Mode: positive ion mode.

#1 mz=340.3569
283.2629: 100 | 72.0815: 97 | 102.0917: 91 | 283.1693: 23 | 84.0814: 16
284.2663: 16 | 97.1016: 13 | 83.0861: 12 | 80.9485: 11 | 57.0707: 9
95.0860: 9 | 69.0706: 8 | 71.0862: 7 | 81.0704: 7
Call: Tentative composition C22H46NO+. This ion alone may not settle the call. tR 4.5 min.
Annotated peaks: m/z 57.0707 C4H9+ | m/z 69.0706 C5H9+ | m/z 71.0862 C5H11+ | m/z 72.0815 C4H10N+ | m/z 81.0704 C6H9+ | m/z 83.0861 C6H11+ | m/z 84.0814 C5H10N+ | m/z 95.0860 C7H11+ | m/z 97.1016 C7H13+ | m/z 102.0917 C5H12NO+

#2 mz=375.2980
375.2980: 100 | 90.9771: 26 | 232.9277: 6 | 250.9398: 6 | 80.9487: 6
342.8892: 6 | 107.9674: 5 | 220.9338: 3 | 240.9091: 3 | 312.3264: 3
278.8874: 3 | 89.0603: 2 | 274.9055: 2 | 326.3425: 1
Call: Tentative composition C21H40N2NaO2+. This ion alone may not settle the call. tR 4.8 min.

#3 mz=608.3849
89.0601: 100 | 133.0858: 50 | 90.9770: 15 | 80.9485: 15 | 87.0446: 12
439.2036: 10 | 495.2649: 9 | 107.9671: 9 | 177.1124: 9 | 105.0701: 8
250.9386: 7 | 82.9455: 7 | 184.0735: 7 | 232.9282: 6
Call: Likely HO-PEG13-OH, OCCOCCOCCOCCOCCOCCOCCOCCOCCOCCOCCOCCOCCO or a close isomer (C26H54O14, [M+NH4]+). tR 4.0 min.
Chance of each structure for C26H54O14 [M+NH4]+: HO-PEG13-OH, OCCOCCOCCOCCOCCOCCOCCOCCOCCOCCOCCOCCOCCO (40%) | something else (60%)
Annotated peaks: m/z 87.0446 C4H7O2+ | m/z 89.0601 C4H9O2+ | m/z 105.0701 C8H9+ | m/z 133.0858 C6H13O3+ | m/z 177.1124 C8H17O4+

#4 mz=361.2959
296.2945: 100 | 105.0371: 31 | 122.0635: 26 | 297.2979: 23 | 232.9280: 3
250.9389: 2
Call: Tentative composition C20H42NO2S+. What was isolated is the M+1 isotope of that ion. tR 4.4 min.

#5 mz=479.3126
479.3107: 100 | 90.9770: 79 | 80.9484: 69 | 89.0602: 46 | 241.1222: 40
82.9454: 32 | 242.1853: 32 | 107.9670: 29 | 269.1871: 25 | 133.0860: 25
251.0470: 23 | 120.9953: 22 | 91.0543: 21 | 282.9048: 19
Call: Fragments with one fitting formula: 133.0860 C6H13O3+, 91.0543 C7H7+, 89.0602 C4H9O2+. Commonly read as 133.0860 (polyethylene glycol unit), 91.0543 (benzyl or tropylium), 89.0602 (polyethylene glycol unit), though other structures fit. tR 5.6 min.

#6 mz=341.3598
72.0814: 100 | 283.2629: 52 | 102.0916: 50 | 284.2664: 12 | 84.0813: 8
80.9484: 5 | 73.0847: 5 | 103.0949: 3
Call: Fragments with one fitting formula: 102.0916 C5H12NO+, 84.0813 C5H10N+, 72.0814 C4H10N+. tR 4.5 min.

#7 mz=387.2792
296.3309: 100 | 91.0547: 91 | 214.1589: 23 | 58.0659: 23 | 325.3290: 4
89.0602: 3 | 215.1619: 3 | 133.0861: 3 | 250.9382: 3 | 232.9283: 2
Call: Fragments with one fitting formula: 91.0547 C7H7+, 58.0659 C3H8N+. Commonly read as 91.0547 (benzyl or tropylium), though other structures fit. tR 4.9 min.

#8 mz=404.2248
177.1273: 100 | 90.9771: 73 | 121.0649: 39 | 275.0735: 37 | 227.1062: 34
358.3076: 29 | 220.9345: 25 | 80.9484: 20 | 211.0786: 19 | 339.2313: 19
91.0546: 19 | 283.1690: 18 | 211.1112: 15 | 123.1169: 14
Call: Fragments with one fitting formula: 121.0649 C8H9O+, 91.0546 C7H7+. Commonly read as 91.0546 (benzyl or tropylium), though other structures fit. tR 5.5 min.

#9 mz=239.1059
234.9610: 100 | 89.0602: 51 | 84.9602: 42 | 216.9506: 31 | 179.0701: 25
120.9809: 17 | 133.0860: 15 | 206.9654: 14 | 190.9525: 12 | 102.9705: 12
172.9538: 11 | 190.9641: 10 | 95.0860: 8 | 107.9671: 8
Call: Fragments with one fitting formula: 133.0860 C6H13O3+, 95.0860 C7H11+, 89.0602 C4H9O2+. Commonly read as 133.0860 (polyethylene glycol unit), 89.0602 (polyethylene glycol unit), though other structures fit. tR 4.1 min.

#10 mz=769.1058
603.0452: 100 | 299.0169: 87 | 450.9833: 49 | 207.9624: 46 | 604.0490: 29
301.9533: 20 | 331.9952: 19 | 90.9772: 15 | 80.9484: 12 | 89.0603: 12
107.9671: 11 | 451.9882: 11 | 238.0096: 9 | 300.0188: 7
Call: Fragments with one fitting formula: 89.0603 C4H9O2+. tR 3.9 min.

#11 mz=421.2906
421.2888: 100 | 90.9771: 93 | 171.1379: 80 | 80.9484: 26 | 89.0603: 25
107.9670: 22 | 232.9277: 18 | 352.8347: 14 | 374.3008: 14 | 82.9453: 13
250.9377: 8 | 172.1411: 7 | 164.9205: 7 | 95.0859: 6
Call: Fragments with one fitting formula: 95.0859 C7H11+, 89.0603 C4H9O2+. Commonly read as 89.0603 (polyethylene glycol unit), though other structures fit. tR 4.8 min.

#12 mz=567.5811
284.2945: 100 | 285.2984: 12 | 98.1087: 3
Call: Tentative composition C36H75N2O2+. tR 6.0 min.
Annotated peaks: m/z 284.2945 C18H38NO+

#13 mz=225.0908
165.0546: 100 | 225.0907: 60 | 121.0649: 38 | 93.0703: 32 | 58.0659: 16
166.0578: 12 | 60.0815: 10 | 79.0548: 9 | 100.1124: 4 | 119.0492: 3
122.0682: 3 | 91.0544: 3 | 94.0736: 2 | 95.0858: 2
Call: Tentative composition C15H13O2+. The call may need more than this one scan. tR 5.3 min.

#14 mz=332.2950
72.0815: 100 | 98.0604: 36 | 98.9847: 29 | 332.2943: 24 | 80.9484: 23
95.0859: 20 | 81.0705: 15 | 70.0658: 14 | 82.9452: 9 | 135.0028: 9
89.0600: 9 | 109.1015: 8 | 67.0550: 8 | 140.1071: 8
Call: Tentatively the lipid FA 18:3 amide of pyrrolidine (C22H37NO, [M+H]+). tR 4.6 min.
Annotated peaks: m/z 67.0550 C5H7+ | m/z 70.0658 C4H8N+ | m/z 72.0815 C4H10N+ | m/z 81.0705 C6H9+ | m/z 95.0859 C7H11+ | m/z 98.0604 C5H8NO+ | m/z 109.1015 C8H13+ | m/z 140.1071 C8H14NO+ | m/z 332.2943 C22H38NO+ precursor

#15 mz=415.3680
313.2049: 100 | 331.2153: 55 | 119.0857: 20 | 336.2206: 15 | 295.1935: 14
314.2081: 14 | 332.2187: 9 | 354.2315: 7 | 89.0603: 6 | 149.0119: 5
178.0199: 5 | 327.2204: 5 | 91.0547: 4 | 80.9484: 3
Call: Fragments with one fitting formula: 119.0857 C9H11+, 89.0603 C4H9O2+. tR 5.4 min.

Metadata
Organism or sample type: Mus musculus
MS platform: Q Exactive Plus
Strain: Neuro-2a
Treatment: acetamiprid
Material: cells
Study: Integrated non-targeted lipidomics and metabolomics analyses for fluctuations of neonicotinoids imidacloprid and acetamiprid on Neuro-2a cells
